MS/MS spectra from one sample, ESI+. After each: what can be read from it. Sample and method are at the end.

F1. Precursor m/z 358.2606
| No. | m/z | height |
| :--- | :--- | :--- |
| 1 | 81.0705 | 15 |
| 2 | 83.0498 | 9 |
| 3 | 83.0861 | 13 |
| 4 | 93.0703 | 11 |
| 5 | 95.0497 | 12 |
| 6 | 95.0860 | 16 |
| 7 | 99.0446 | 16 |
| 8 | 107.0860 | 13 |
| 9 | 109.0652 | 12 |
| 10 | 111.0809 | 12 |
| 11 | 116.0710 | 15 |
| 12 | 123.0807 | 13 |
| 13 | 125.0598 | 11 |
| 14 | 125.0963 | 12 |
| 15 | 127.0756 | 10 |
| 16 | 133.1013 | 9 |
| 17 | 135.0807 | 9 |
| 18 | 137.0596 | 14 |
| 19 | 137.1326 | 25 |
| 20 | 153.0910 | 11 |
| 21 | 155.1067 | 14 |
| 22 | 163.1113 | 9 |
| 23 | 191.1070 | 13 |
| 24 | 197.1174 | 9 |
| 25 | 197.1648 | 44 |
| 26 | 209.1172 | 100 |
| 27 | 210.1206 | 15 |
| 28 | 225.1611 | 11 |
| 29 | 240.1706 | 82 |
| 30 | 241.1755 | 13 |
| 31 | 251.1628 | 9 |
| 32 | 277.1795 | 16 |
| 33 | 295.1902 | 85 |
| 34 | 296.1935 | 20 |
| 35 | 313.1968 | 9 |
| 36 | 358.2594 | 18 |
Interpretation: Tentative composition C19H36NO5+. A better scan would help confirm this. Observed at 207 s.

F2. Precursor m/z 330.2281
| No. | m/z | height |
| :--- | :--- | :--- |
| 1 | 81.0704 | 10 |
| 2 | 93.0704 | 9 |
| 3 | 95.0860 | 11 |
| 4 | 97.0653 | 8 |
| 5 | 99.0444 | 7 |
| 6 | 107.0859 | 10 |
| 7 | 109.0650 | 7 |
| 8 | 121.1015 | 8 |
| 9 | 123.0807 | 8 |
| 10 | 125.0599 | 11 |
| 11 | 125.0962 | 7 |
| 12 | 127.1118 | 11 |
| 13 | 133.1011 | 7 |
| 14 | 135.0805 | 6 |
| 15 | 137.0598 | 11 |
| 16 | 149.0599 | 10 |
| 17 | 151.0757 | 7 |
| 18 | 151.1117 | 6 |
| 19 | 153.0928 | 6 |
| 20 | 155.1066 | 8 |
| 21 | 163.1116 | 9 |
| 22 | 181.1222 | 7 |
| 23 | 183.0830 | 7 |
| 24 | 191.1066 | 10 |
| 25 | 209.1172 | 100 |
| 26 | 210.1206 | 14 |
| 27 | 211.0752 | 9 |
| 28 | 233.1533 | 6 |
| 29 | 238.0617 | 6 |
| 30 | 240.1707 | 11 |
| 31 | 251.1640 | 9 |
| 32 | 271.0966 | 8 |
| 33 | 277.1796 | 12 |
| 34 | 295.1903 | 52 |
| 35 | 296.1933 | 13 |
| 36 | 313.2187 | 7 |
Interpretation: Ion C17H32NO5+, likely [M+NH4]+ of C17H28O5; structure open. Observed at 208 s.

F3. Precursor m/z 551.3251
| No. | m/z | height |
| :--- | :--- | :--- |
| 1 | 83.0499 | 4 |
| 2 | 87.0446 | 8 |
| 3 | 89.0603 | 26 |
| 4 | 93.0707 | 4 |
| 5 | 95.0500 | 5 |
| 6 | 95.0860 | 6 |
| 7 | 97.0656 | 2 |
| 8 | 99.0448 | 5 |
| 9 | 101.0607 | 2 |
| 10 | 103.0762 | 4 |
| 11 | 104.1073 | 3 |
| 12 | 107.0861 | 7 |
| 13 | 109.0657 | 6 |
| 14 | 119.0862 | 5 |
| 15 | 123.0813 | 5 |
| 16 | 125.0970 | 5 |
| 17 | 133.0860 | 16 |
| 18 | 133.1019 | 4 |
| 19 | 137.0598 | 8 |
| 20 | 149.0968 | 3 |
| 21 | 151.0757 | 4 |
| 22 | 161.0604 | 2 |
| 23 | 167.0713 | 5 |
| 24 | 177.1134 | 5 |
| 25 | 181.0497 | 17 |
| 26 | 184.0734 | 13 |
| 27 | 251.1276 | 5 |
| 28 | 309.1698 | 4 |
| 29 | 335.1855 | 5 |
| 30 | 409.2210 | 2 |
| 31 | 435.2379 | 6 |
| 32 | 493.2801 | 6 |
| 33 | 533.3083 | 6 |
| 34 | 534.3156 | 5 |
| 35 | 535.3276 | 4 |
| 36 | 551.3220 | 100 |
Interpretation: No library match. No confident formula. By mass alone: 107.0861 C8H11+, 99.0448 C5H7O2+, 95.0860 C7H11+, 89.0603 C4H9O2+, 87.0446 C4H7O2+. Observed at 210 s.

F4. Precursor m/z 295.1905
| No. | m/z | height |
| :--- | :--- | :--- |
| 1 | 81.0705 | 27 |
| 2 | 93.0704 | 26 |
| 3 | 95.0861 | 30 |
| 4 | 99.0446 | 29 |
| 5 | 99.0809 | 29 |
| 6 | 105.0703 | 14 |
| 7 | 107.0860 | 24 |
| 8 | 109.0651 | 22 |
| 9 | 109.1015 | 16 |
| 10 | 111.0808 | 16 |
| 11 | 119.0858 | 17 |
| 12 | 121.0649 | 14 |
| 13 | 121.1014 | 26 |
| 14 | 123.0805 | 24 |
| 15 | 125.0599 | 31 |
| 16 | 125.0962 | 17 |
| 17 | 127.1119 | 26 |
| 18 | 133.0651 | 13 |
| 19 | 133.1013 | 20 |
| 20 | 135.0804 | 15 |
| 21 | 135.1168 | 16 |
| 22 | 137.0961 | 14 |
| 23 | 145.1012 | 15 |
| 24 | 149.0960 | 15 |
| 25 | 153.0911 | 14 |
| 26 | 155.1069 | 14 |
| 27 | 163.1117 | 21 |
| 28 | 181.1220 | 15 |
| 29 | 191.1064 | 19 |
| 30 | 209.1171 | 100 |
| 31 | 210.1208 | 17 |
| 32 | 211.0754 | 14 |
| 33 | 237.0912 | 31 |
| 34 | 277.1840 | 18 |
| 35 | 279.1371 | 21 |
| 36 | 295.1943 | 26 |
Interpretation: Ion C17H27O4+, likely [M+H]+ of C17H26O4; structure open. Observed at 211 s.

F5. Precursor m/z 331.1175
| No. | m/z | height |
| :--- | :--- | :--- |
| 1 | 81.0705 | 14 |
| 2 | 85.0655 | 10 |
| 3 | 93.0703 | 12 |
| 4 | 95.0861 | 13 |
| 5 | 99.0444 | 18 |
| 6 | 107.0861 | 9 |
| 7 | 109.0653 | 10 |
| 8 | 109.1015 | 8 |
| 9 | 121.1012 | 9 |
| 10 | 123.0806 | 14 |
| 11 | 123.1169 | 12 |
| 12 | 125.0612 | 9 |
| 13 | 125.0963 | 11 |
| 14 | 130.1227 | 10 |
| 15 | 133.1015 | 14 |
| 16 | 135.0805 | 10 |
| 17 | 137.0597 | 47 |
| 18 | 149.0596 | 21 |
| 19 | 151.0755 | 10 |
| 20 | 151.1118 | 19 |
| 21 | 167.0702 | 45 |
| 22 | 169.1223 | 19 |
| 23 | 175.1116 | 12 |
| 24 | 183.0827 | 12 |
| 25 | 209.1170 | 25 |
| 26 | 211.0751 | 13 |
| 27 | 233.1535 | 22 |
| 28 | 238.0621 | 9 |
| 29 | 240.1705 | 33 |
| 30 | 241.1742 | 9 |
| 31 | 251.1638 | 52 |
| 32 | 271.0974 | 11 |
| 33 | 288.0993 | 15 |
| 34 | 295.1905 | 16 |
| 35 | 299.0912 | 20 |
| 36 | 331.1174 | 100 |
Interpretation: The ion is C18H19O6+. A better scan would help confirm this. Observed at 211 s.

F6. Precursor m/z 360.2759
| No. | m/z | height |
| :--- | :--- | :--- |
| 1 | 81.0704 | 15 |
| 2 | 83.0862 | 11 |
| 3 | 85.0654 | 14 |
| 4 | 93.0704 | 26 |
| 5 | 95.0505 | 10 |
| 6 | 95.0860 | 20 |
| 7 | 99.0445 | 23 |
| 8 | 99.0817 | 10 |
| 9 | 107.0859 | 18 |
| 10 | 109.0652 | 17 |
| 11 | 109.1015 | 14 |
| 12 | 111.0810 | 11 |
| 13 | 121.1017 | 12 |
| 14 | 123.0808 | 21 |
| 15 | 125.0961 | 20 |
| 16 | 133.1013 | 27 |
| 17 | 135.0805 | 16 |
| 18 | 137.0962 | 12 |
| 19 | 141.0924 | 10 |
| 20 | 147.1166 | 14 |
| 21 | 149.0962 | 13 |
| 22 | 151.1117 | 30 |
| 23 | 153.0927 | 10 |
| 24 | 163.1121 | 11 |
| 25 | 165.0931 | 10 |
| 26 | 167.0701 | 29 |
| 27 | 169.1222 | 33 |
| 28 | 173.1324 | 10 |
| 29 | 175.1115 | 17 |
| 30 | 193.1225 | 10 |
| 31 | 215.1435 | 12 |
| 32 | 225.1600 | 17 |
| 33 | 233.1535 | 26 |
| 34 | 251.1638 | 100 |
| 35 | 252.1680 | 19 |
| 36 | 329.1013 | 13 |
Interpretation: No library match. Ranked ion formulas (unconfirmed): C19H38NO5+ (76% of fragment height). By mass alone: 151.1117 C10H15O+, 107.0859 C8H11+, 99.0445 C5H7O2+, 95.0860 C7H11+, 93.0704 C7H9+. Observed at 211 s.

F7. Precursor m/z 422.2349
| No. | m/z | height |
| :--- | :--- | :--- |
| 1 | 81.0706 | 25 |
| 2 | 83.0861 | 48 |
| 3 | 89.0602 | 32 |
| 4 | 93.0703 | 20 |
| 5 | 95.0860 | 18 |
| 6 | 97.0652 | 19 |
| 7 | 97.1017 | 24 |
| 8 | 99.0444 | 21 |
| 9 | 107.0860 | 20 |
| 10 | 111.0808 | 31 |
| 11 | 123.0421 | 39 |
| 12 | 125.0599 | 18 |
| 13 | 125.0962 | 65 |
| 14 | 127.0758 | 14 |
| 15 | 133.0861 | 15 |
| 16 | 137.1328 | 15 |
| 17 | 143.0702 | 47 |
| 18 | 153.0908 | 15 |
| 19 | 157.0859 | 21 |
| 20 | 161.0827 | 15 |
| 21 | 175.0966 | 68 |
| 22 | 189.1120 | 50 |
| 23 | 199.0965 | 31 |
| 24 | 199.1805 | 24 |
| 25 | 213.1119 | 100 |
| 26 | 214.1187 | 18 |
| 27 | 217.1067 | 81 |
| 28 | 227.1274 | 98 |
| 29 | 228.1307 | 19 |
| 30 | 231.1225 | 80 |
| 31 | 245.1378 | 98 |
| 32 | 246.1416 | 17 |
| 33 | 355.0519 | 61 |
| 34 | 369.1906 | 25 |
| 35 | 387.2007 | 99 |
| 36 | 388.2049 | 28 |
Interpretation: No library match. No confident formula. By mass alone: 143.0702 C7H11O3+, 111.0808 C7H11O+, 89.0602 C4H9O2+, 83.0861 C6H11+, 81.0706 C6H9+. Observed at 212 s.

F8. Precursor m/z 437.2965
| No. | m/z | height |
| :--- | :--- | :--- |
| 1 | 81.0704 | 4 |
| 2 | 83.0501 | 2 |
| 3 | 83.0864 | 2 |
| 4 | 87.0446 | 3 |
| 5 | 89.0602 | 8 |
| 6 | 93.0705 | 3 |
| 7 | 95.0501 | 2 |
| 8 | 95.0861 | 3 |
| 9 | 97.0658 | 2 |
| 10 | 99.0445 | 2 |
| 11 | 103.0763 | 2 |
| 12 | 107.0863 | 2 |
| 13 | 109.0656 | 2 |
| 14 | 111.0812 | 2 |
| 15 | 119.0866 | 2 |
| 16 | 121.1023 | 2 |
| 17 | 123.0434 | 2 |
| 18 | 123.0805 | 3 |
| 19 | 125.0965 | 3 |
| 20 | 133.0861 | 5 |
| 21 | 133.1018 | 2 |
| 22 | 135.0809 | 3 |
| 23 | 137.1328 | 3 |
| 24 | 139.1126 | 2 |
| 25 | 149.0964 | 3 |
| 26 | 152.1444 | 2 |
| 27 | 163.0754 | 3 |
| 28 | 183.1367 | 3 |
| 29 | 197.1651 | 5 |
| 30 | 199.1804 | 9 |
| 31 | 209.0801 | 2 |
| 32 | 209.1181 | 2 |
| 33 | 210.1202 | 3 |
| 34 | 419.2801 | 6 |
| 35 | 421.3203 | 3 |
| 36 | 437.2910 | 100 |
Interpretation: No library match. No confident formula. By mass alone: 137.1328 C10H17+, 95.0861 C7H11+, 93.0705 C7H9+, 89.0602 C4H9O2+, 81.0704 C6H9+. Observed at 212 s.

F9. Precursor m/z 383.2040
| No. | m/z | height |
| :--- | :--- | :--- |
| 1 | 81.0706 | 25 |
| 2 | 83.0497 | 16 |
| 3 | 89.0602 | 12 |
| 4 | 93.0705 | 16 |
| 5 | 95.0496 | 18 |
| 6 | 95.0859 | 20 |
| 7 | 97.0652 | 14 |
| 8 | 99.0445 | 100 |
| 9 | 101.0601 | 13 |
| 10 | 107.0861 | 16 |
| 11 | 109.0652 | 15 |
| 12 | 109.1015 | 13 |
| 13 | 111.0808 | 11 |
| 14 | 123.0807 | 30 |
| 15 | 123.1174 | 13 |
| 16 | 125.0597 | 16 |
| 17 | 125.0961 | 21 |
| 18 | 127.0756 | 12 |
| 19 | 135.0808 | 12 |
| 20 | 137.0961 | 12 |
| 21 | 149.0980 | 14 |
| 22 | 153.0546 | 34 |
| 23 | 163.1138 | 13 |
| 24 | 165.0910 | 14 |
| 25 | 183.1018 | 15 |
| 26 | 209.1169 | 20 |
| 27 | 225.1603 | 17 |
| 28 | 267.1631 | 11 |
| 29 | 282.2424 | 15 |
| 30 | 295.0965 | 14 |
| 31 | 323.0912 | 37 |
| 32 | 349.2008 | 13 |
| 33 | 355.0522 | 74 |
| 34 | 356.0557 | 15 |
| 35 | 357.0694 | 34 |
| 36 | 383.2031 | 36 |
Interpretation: Tentative composition C18H32NaO7+. Another ion of the same compound would help confirm this. Observed at 214 s.

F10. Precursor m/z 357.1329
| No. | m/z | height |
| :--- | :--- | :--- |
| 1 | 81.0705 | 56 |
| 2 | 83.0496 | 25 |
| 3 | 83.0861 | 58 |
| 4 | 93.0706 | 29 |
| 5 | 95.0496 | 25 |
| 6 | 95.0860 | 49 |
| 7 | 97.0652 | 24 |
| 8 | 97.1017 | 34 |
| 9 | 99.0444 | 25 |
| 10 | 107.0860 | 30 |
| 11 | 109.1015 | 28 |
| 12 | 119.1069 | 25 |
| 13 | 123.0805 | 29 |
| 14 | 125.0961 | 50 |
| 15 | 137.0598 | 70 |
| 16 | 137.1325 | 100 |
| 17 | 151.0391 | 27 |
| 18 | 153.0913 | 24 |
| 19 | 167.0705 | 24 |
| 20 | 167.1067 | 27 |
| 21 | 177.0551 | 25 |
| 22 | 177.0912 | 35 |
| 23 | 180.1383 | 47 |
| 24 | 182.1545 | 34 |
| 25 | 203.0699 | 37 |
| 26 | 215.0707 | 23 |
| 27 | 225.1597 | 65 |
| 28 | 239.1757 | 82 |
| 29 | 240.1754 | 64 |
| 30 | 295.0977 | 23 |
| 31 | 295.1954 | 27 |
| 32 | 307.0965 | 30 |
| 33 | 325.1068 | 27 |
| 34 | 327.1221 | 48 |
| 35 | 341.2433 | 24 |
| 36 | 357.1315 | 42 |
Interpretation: Tentative composition C20H21O6+. Observed at 214 s.

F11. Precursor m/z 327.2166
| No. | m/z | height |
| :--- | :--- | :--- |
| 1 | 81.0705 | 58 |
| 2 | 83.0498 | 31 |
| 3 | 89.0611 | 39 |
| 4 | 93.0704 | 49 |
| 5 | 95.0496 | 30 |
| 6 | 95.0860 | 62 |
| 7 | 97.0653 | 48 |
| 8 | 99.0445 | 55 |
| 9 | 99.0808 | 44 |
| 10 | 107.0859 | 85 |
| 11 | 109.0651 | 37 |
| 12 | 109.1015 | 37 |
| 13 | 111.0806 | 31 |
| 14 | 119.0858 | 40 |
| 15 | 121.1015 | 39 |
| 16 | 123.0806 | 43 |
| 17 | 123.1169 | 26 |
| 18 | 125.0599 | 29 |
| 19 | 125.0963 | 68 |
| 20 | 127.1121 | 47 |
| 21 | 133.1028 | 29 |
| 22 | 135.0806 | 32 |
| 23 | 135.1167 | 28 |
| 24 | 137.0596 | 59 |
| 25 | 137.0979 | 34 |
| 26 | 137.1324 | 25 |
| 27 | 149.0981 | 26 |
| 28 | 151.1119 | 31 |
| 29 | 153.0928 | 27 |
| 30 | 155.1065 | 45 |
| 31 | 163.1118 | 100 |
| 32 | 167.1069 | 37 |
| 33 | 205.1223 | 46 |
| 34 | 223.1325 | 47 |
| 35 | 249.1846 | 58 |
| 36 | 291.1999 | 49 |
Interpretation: Assigned ions: 163.1118 C11H15O+, 137.0596 C8H9O2+, 107.0859 C8H11+, 95.0860 C7H11+. Ion C18H31O5+, likely [M+H]+ of C18H30O5; structure open. Observed at 214 s.

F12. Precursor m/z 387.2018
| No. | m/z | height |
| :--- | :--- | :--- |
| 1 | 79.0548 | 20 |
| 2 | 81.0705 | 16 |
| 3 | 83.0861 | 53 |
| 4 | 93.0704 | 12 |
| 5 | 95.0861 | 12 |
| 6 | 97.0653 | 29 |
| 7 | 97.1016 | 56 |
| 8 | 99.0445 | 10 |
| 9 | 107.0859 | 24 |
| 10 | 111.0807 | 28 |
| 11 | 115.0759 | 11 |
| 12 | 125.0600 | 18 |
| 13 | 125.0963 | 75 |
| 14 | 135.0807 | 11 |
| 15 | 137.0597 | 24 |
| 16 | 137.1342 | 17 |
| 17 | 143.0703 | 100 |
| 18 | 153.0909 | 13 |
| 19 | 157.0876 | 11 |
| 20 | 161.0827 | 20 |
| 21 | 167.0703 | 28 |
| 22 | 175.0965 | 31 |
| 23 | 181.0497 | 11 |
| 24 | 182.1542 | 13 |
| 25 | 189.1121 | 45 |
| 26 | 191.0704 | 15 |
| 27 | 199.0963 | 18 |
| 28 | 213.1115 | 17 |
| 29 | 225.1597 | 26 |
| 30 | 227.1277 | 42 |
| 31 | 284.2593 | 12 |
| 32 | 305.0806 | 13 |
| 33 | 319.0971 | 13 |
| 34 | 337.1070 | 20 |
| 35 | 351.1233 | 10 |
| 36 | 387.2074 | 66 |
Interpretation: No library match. Ranked ion formulas (unconfirmed): C19H31O8+ (84% of fragment height). By mass alone: 143.0703 C7H11O3+, 111.0807 C7H11O+, 97.1016 C7H13+, 97.0653 C6H9O+, 83.0861 C6H11+. Observed at 215 s.

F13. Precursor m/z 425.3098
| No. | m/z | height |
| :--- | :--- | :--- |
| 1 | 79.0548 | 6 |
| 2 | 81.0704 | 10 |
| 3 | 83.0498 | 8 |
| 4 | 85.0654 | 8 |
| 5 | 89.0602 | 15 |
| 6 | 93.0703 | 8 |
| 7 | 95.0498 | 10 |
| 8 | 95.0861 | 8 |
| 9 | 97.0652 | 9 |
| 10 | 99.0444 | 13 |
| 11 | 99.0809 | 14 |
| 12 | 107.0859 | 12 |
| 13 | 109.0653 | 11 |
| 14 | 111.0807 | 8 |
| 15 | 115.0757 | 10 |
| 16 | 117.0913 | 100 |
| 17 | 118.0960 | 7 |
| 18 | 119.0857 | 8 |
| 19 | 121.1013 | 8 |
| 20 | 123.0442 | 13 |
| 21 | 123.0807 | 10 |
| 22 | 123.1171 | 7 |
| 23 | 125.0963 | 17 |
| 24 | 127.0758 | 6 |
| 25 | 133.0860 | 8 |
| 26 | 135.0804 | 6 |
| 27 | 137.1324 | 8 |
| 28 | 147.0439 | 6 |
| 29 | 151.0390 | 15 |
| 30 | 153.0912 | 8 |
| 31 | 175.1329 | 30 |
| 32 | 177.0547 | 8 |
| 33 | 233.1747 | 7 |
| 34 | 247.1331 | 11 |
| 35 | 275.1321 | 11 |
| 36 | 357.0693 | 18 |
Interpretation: Assigned ions: 175.1329 C9H19O3+, 151.0390 C8H7O3+, 123.0442 C7H7O2+, 117.0913 C6H13O2+, 99.0809 C6H11O+, 89.0602 C4H9O2+. [M+H]+ of C21H44O8; probably PPG (7), CC(O)COC(C)COC(C)COC(C)COC(C)COC(C)COC(C)CO or a near isomer. Observed at 215 s.
Ranked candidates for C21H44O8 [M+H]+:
- PPG (7), CC(O)COC(C)COC(C)COC(C)COC(C)COC(C)COC(C)CO: 33%
- OCCCOCCCOCCCOCCCOCCCOCCCOCCCO: 5%
- CC(O)COCC(C)OCC(C)OCC(C)OCC(C)OCC(C)OCC(C)O: 4%
- not listed: 58%

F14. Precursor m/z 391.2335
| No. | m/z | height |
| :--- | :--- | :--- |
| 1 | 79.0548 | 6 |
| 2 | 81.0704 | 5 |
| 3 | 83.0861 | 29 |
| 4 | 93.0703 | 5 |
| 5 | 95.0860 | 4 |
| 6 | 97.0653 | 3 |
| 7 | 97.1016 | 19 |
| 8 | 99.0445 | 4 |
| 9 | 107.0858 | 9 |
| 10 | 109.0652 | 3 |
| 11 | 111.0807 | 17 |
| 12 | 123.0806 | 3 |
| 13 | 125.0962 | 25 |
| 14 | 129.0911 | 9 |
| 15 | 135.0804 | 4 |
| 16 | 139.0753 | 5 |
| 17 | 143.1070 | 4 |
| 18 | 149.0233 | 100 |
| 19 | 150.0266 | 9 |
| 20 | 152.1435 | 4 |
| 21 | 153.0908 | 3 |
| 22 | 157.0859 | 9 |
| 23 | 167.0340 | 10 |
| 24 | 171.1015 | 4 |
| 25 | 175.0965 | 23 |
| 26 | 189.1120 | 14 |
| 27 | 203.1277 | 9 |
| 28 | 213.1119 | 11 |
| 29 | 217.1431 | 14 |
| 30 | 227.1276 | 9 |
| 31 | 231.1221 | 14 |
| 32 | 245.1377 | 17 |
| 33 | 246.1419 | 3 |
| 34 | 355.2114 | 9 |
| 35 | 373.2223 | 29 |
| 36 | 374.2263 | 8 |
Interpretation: Fragment formulas: 149.0233 C8H5O3+, 83.0861 C6H11+. Tentative composition C19H35O8+. Observed at 215 s.

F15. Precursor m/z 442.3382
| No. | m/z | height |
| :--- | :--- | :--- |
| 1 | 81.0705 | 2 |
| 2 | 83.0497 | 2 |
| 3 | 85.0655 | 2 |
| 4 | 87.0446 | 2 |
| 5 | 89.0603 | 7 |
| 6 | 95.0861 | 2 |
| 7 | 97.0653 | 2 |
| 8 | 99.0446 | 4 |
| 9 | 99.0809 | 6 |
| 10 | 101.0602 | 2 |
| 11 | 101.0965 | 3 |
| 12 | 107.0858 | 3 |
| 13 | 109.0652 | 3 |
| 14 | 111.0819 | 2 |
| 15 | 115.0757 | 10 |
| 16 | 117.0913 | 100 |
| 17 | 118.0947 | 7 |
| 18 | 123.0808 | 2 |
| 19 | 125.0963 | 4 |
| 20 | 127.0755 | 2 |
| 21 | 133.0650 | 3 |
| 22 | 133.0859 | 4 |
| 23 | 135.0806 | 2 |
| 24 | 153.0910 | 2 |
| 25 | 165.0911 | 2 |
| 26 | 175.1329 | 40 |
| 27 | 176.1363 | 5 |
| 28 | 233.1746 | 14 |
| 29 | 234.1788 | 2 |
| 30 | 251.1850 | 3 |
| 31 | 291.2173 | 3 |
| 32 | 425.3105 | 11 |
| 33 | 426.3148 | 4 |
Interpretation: [M+NH4]+ of C21H44O8; probably PPG (7), CC(O)COC(C)COC(C)COC(C)COC(C)COC(C)COC(C)CO or a near isomer. Likely class: Organooxygen compounds. Observed at 215 s.
Ranked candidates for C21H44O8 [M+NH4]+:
- PPG (7), CC(O)COC(C)COC(C)COC(C)COC(C)COC(C)COC(C)CO: 44%
- OCCCOCCCOCCCOCCCOCCCOCCCOCCCO: 10%
- CC(O)COCC(C)OCC(C)OCC(C)OCC(C)OCC(C)OCC(C)O: 7%
- not listed: 39%

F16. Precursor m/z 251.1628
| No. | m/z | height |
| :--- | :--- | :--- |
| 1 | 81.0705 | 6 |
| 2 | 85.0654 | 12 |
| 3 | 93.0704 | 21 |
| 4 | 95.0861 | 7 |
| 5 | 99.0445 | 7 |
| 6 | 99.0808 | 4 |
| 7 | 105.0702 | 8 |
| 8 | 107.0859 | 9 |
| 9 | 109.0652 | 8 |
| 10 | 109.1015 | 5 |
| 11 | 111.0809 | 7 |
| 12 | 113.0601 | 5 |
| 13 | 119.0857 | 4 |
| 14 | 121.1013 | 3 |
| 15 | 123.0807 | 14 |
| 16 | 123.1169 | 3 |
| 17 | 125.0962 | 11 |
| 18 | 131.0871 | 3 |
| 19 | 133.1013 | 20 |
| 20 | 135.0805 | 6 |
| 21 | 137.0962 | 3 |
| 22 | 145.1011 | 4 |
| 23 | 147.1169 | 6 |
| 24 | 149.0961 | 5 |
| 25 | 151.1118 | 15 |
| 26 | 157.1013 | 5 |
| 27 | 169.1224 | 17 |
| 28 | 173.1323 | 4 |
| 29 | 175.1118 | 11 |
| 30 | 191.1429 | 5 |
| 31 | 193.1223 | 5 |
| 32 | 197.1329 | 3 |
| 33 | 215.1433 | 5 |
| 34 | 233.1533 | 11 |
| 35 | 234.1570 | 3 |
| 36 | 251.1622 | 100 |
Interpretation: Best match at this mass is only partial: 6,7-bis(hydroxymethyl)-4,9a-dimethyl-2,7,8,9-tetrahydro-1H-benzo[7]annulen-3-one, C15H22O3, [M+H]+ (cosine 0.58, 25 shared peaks). Ranked ion formulas (unconfirmed): C15H23O3+ (100% of fragment height). Neutral losses: H2O to 233.1533, C2H4O2 to 191.1429. By mass alone: 169.1224 C10H17O2+, 151.1118 C10H15O+, 107.0859 C8H11+, 93.0704 C7H9+, 85.0654 C5H9O+. Observed at 216 s.

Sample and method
Listed for the study as a whole: Homo sapiens, environmental samples
MS platform: Orbitrap (Q-Exactive)
Preparation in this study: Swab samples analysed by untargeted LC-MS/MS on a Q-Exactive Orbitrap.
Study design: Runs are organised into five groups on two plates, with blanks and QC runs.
Material: swab
Repository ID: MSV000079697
